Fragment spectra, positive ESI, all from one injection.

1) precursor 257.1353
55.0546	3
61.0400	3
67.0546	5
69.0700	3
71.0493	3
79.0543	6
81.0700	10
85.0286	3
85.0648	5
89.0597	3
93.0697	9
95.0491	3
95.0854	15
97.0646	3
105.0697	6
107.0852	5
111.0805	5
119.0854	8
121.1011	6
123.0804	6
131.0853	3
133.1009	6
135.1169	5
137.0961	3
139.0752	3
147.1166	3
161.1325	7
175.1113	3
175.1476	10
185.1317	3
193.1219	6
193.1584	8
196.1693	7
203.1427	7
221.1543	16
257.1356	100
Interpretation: Low-mass fragments fit 147.1166 C11H15+, 133.1009 C10H13+, 131.0853 C10H11+, 121.1011 C9H13+, 119.0854 C9H11+, 107.0852 C8H11+, 105.0697 C8H9+, 95.0854 C7H11+, 93.0697 C7H9+, 89.0597 C4H9O2+, 85.0648 C5H9O+, 81.0700 C6H9+, 79.0543 C6H7+, 71.0493 C4H7O+, 69.0700 C5H9+, 67.0546 C5H7+, 55.0546 C4H7+. RT = 208 s

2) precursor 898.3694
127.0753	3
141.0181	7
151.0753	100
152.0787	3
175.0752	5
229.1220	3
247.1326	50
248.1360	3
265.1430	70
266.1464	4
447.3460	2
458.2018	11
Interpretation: Ion C42H60NO20+, likely [2M+NH4]+ of C21H28O10; structure open. This ion alone may not settle the call. (p = 0.78). RT = 209 s.
Assigned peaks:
- m/z 458.2018 C21H32NO10+
- m/z 265.1430 C15H21O4+
- m/z 247.1326 C15H19O3+
- m/z 175.0752 C11H11O2+
- m/z 151.0753 C9H11O2+
- m/z 141.0181 C6H5O4+

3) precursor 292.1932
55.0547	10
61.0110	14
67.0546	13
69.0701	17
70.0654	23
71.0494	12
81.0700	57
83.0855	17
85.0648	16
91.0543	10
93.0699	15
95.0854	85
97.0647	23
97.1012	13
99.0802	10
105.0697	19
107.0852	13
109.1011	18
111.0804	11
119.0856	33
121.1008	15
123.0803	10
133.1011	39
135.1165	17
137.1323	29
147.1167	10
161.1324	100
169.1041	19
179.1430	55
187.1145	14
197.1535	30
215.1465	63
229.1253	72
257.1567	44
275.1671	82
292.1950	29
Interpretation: Formula candidates: C14H30NO3S+ (score 0.73, explains 96%). Assuming C14H30NO3S+: main product ions: 275.1671 C14H27O3S+, 257.1567 C14H25O2S+, 229.1253 C12H21O2S+, 215.1465 C12H23OS+, 197.1535 C12H21O2+, 187.1145 C10H19OS+, 179.1430 C12H19O+, 161.1324 C12H17+, 147.1167 C11H15+, 137.1323 C10H17+, 135.1165 C10H15+, 133.1011 C10H13+, 123.0803 C8H11O+, 121.1008 C9H13+, 119.0856 C9H11+, 111.0804 C7H11O+, 109.1011 C8H13+, 107.0852 C8H11+, 105.0697 C8H9+, 99.0802 C6H11O+, 97.1012 C7H13+, 97.0647 C6H9O+, 95.0854 C7H11+, 93.0699 C7H9+, 91.0543 C7H7+, 85.0648 C5H9O+, 83.0855 C6H11+, 81.0700 C6H9+, 71.0494 C4H7O+, 70.0654 C4H8N+, 69.0701 C5H9+, 67.0546 C5H7+, 61.0110 C2H5S+, 55.0547 C4H7+. Neutral losses: NH3 to 275.1671, H2O + NH3 to 257.1567. RT = 209 s

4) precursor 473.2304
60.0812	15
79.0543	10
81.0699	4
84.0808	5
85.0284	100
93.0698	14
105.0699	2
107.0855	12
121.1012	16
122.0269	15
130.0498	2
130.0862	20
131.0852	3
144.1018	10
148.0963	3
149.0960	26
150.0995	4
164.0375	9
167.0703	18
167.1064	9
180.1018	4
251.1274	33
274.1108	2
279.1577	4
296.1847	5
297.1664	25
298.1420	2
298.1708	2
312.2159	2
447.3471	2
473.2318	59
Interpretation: Tentative composition C22H37N2O7S+. (p = 0.78). RT = 209 s.
Assigned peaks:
- m/z 473.2318 precursor
- m/z 296.1847 C16H26NO4+
- m/z 251.1274 C14H19O4+
- m/z 167.1064 C10H15O2+
- m/z 167.0703 C9H11O3+
- m/z 164.0375 C5H10NO3S+
- m/z 149.0960 C10H13O+
- m/z 144.1018 C7H14NO2+
- m/z 130.0862 C6H12NO2+
- m/z 122.0269 C3H8NO2S+
- m/z 121.1012 C9H13+
- m/z 107.0855 C8H11+
- m/z 93.0698 C7H9+
- m/z 85.0284 C4H5O2+
- m/z 84.0808 C5H10N+
- m/z 81.0699 C6H9+
- m/z 79.0543 C6H7+
- m/z 60.0812 C3H10N+
Chance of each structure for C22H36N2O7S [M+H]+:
- CCC=CCC=CC(CC(=O)OC(CC(=O)[O-])C[N+](C)(C)C)SCC(NC(C)=O)C(=O)O (in silico), p=13%
- other, p=87%

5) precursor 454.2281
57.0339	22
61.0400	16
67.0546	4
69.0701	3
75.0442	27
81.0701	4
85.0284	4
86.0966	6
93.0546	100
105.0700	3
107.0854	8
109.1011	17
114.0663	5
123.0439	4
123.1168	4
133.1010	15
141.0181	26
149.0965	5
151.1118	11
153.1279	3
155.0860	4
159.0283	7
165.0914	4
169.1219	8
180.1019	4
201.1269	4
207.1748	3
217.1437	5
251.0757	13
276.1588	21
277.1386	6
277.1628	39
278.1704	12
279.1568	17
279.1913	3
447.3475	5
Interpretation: Low-mass fragments fit 151.1118 C10H15O+, 149.0965 C10H13O+, 133.1010 C10H13+, 114.0663 C4H8N3O+, 109.1011 C8H13+, 107.0854 C8H11+, 93.0546 C3H9O3+, 86.0966 C5H12N+, 75.0442 C3H7O2+, 57.0339 C3H5O+. RT = 210 s

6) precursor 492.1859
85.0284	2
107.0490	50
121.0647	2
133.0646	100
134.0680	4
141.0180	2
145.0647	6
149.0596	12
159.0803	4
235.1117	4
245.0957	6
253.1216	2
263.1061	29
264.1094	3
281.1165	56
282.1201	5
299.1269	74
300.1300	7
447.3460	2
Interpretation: Tentatively Enterolactone 3''-glucuronide, O=C1OCC(Cc2cccc(OC3OC(C(=O)O)C(O)C(O)C3O)c2)C1Cc1cccc(O)c1 or a related isomer (C24H26O10, [M+NH4]+). (p = 0.52). RT = 210 s.
Assigned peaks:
- m/z 299.1269 C18H19O4+
- m/z 281.1165 C18H17O3+
- m/z 263.1061 C18H15O2+
- m/z 245.0957 C18H13O+
- m/z 149.0596 C9H9O2+
- m/z 145.0647 C10H9O+
- m/z 133.0646 C9H9O+
- m/z 107.0490 C7H7O+
Chance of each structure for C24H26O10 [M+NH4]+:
- Enterolactone 3''-glucuronide, O=C1OCC(Cc2cccc(OC3OC(C(=O)O)C(O)C(O)C3O)c2)C1Cc1cccc(O)c1, p=26%
- Enterolactone 3'-glucuronide, O=C1OCC(Cc2cccc(O)c2)C1Cc1cccc(OC2OC(C(=O)O)C(O)C(O)C2O)c1, p=24%
- other, p=50%

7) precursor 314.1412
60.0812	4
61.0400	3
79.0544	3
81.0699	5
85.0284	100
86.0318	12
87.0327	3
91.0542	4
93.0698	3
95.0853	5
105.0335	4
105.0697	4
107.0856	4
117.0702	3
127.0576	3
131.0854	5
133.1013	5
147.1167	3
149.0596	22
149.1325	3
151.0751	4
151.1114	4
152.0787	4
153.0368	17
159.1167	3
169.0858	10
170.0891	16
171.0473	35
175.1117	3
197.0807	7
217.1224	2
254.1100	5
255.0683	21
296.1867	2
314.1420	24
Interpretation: Tentative composition C15H24NO4S+. This scan alone may not settle the call. (p = 0.74). RT = 211 s.
Assigned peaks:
- m/z 314.1420 precursor
- m/z 255.0683 C12H15O4S+ (C3H9N lost)
- m/z 197.0807 C10H13O4+
- m/z 171.0473 C8H11O2S+
- m/z 169.0858 C9H13O3+
- m/z 153.0368 C8H9OS+
- m/z 149.0596 C9H9O2+
- m/z 133.1013 C10H13+
- m/z 131.0854 C10H11+
- m/z 105.0697 C8H9+
- m/z 95.0853 C7H11+
- m/z 85.0284 C4H5O2+
- m/z 81.0699 C6H9+
- m/z 60.0812 C3H10N+

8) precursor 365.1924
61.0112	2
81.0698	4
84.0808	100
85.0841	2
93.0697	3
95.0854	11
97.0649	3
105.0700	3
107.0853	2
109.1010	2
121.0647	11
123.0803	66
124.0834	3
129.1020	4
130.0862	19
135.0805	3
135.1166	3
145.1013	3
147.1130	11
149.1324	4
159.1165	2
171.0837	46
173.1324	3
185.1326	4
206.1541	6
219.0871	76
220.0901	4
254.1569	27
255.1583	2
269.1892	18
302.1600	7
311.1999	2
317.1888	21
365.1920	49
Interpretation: Tentative composition C16H33N2O3S2+. (p = 0.58). RT = 211 s.
Assigned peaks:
- m/z 365.1920 precursor
- m/z 317.1888 C15H29N2O3S+ (CH4S lost)
- m/z 302.1600 C15H28NOS2+ (CH5NO2 lost)
- m/z 254.1569 C14H24NOS+
- m/z 219.0871 C10H19OS2+
- m/z 206.1541 C13H20NO+
- m/z 185.1326 C14H17+
- m/z 171.0837 C9H15OS+
- m/z 147.1130 C6H15N2O2+
- m/z 130.0862 C6H12NO2+
- m/z 123.0803 C8H11O+
- m/z 121.0647 C8H9O+
- m/z 95.0854 C7H11+
- m/z 84.0808 C5H10N+
- m/z 81.0698 C6H9+
Chance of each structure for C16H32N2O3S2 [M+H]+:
- CSCCC(CCCCC(=O)NCCCCC(N)C(=O)O)SC (in silico), p=12%
- other, p=88%

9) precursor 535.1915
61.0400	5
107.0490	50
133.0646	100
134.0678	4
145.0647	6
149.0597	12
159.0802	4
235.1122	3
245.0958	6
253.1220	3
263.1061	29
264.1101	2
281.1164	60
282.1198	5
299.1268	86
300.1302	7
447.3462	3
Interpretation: Tentatively N-phenylacetyl-methionine, CSCCC(NC(=O)Cc1ccccc1)C(=O)O (C13H17NO3S, [2M+H]+). This ion alone may not settle the call. (p = 0.59). RT = 211 s.
Assigned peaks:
- m/z 159.0802 C11H11O+
- m/z 149.0597 C9H9O2+
- m/z 145.0647 C10H9O+
- m/z 133.0646 C9H9O+
- m/z 107.0490 C7H7O+

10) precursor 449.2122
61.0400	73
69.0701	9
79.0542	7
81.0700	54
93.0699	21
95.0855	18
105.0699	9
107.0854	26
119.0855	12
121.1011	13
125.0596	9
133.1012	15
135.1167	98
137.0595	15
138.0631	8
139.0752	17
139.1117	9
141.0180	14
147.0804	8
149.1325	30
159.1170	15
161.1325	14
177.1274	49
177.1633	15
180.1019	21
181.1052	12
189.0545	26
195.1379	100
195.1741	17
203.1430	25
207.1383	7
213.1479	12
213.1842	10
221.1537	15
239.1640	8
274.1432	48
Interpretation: Tentative composition C19H33N2O10+. This ion alone may not settle the call. (p = 0.51). RT = 211 s.
Assigned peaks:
- m/z 274.1432 C16H20NO3+
- m/z 239.1640 C14H23O3+
- m/z 221.1537 C14H21O2+
- m/z 213.1842 C13H25O2+
- m/z 213.1479 C12H21O3+
- m/z 207.1383 C13H19O2+
- m/z 203.1430 C14H19O+
- m/z 195.1741 C13H23O+
- m/z 195.1379 C12H19O2+
- m/z 189.0545 C11H9O3+
- m/z 180.1019 C10H14NO2+
- m/z 177.1633 C13H21+
- m/z 177.1274 C12H17O+
- m/z 161.1325 C12H17+
- m/z 159.1170 C12H15+
- m/z 149.1325 C11H17+
- m/z 147.0804 C10H11O+
- m/z 141.0180 C6H5O4+
- m/z 139.1117 C9H15O+
- m/z 139.0752 C8H11O2+
- m/z 137.0595 C8H9O2+
- m/z 135.1167 C10H15+
- m/z 133.1012 C10H13+
- m/z 125.0596 C7H9O2+
- m/z 121.1011 C9H13+
- m/z 119.0855 C9H11+
- m/z 107.0854 C8H11+
- m/z 105.0699 C8H9+
- m/z 95.0855 C7H11+
- m/z 93.0699 C7H9+
- m/z 81.0700 C6H9+
- m/z 79.0542 C6H7+
- m/z 69.0701 C5H9+

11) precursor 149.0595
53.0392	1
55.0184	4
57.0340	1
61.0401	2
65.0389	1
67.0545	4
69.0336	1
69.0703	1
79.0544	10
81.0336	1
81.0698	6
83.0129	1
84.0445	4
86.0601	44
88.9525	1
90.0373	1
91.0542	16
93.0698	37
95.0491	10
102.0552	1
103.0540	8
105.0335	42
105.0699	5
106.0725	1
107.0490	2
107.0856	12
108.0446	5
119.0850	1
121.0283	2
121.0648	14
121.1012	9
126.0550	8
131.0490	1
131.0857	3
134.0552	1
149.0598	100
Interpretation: The ion is C9H9O2+. (p = 0.99). RT = 211 s.
Assigned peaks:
- m/z 149.0598 precursor
- m/z 121.0648 C8H9O+ (CO lost)
- m/z 121.0283 C7H5O2+ (C2H4 lost)
- m/z 107.0490 C7H7O+ (C2H2O lost)
- m/z 105.0699 C8H9+ (CO2 lost)
- m/z 105.0335 C7H5O+ (C2H4O lost)
- m/z 103.0540 C8H7+ (CH2O2 lost)
- m/z 95.0491 C6H7O+ (C3H2O lost)
- m/z 93.0698 C7H9+ (C2O2 lost)
- m/z 91.0542 C7H7+ (C2H2O2 lost)
- m/z 79.0544 C6H7+ (C3H2O2 lost)
- m/z 67.0545 C5H7+ (C4H2O2 lost)
- m/z 55.0184 C3H3O+ (C6H6O lost)

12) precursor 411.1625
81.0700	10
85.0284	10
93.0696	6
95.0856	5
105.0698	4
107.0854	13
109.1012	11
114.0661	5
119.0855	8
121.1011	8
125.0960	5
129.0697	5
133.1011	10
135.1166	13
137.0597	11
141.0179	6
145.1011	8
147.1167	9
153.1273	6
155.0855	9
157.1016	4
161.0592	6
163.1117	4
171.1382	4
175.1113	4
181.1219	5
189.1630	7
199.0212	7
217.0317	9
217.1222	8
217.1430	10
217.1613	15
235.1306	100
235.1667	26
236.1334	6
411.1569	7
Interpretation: Ion C18H28NaO9+, likely [M+Na]+ of C18H28O9; structure open. (p = 0.89). RT = 212 s.
Assigned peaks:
- m/z 235.1667 C13H24NaO2+
- m/z 235.1306 C12H20NaO3+
- m/z 217.1430 C11H21O4+
- m/z 217.1222 C14H17O2+
- m/z 217.0317 C6H10NaO7+
- m/z 199.0212 C6H8NaO6+
- m/z 189.1630 C14H21+
- m/z 181.1219 C11H17O2+
- m/z 161.0592 C10H9O2+
- m/z 157.1016 C12H13+
- m/z 155.0855 C12H11+
- m/z 153.1273 C10H17O+
- m/z 147.1167 C11H15+
- m/z 145.1011 C11H13+
- m/z 141.0179 C6H5O4+
- m/z 137.0597 C8H9O2+
- m/z 135.1166 C10H15+
- m/z 133.1011 C10H13+
- m/z 129.0697 C10H9+
- m/z 125.0960 C8H13O+
- m/z 121.1011 C9H13+
- m/z 119.0855 C9H11+
- m/z 109.1012 C8H13+
- m/z 107.0854 C8H11+
- m/z 105.0698 C8H9+
- m/z 95.0856 C7H11+
- m/z 93.0696 C7H9+
- m/z 85.0284 C4H5O2+
- m/z 81.0700 C6H9+

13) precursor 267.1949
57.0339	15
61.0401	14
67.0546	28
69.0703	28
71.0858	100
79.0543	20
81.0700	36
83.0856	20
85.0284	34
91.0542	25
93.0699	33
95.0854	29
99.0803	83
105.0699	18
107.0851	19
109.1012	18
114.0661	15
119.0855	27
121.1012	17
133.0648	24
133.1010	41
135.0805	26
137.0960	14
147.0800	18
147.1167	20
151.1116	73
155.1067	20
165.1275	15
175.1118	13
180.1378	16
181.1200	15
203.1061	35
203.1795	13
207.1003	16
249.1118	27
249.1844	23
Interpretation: Neutral losses: H2O to 249.1844, CH2O2 + H2O to 203.1795. Low-mass fragments fit 165.1275 C11H17O+, 155.1067 C9H15O2+, 151.1116 C10H15O+, 147.1167 C11H15+, 137.0960 C9H13O+, 135.0805 C9H11O+, 133.1010 C10H13+, 121.1012 C9H13+, 119.0855 C9H11+, 109.1012 C8H13+, 107.0851 C8H11+, 105.0699 C8H9+, 99.0803 C6H11O+, 95.0854 C7H11+, 93.0699 C7H9+, 91.0542 C7H7+, 85.0284 C4H5O2+, 83.0856 C6H11+, 81.0700 C6H9+, 79.0543 C6H7+, 71.0858 C5H11+, 69.0703 C5H9+, 67.0546 C5H7+, 57.0339 C3H5O+. RT = 212 s

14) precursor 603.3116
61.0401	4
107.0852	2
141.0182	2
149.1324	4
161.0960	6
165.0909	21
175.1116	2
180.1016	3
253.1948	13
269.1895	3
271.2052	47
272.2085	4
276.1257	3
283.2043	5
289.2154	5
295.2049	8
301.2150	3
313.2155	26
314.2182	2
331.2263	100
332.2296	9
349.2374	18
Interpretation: Formula candidates: C28H47N2O12+ (score 0.47, explains 96%). RT = 213 s

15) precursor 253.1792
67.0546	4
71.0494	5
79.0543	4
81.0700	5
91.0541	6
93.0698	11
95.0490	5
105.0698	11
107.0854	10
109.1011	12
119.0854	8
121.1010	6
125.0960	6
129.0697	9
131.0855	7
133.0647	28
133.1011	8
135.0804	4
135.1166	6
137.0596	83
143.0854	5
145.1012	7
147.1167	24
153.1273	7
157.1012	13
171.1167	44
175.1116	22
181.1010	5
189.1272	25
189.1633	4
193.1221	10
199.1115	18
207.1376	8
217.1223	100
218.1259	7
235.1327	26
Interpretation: Ion C15H25O3+, likely [M+H]+ of C15H24O3; structure open. (p = 0.80). RT = 214 s.
Assigned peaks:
- m/z 207.1376 C13H19O2+ (C2H6O lost)
- m/z 193.1221 C12H17O2+ (C3H8O lost)
- m/z 189.1633 C14H21+ (CH2O2 + H2O lost)
- m/z 189.1272 C13H17O+ (C2H8O2 lost)
- m/z 175.1116 C12H15O+ (C3H10O2 lost)
- m/z 171.1167 C13H15+ (C2H10O3 lost)
- m/z 157.1012 C12H13+ (C3H12O3 lost)
- m/z 153.1273 C10H17O+
- m/z 147.1167 C11H15+
- m/z 137.0596 C8H9O2+
- m/z 135.1166 C10H15+
- m/z 135.0804 C9H11O+
- m/z 133.1011 C10H13+
- m/z 133.0647 C9H9O+
- m/z 131.0855 C10H11+
- m/z 129.0697 C10H9+
- m/z 125.0960 C8H13O+
- m/z 121.1010 C9H13+
- m/z 119.0854 C9H11+
- m/z 109.1011 C8H13+
- m/z 107.0854 C8H11+
- m/z 105.0698 C8H9+
- m/z 95.0490 C6H7O+
- m/z 93.0698 C7H9+
- m/z 91.0541 C7H7+
- m/z 81.0700 C6H9+
- m/z 71.0494 C4H7O+

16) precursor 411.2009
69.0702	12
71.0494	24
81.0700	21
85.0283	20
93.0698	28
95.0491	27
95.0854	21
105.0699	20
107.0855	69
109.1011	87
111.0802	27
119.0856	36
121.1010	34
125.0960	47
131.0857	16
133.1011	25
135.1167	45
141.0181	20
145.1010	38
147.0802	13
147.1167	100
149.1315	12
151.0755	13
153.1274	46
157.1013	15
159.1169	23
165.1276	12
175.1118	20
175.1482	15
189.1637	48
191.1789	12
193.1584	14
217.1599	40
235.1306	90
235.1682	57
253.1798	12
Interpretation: Tentative composition C21H31O8+. (p = 0.56). RT = 214 s.
Assigned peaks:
- m/z 253.1798 C15H25O3+
- m/z 235.1682 C15H23O2+
- m/z 193.1584 C13H21O+
- m/z 191.1789 C14H23+
- m/z 189.1637 C14H21+
- m/z 175.1482 C13H19+
- m/z 175.1118 C12H15O+
- m/z 165.1276 C11H17O+
- m/z 159.1169 C12H15+
- m/z 157.1013 C12H13+
- m/z 153.1274 C10H17O+
- m/z 151.0755 C9H11O2+
- m/z 149.1315 C11H17+
- m/z 147.1167 C11H15+
- m/z 147.0802 C10H11O+
- m/z 145.1010 C11H13+
- m/z 141.0181 C6H5O4+
- m/z 135.1167 C10H15+
- m/z 133.1011 C10H13+
- m/z 131.0857 C10H11+
- m/z 125.0960 C8H13O+
- m/z 121.1010 C9H13+
- m/z 119.0856 C9H11+
- m/z 111.0802 C7H11O+
- m/z 109.1011 C8H13+
- m/z 107.0855 C8H11+
- m/z 105.0699 C8H9+
- m/z 95.0854 C7H11+
- m/z 95.0491 C6H7O+
- m/z 93.0698 C7H9+
- m/z 85.0283 C4H5O2+
- m/z 81.0700 C6H9+
- m/z 71.0494 C4H7O+
- m/z 69.0702 C5H9+

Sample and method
Sample origin: Homo sapiens
MS platform: Q Exactive
Material: urine
Method: C18 RP-UHPLC, positive mode, Q Exactive
Title: IIN - Seed Urine Data
Tags: Urine, Diabetes, Human
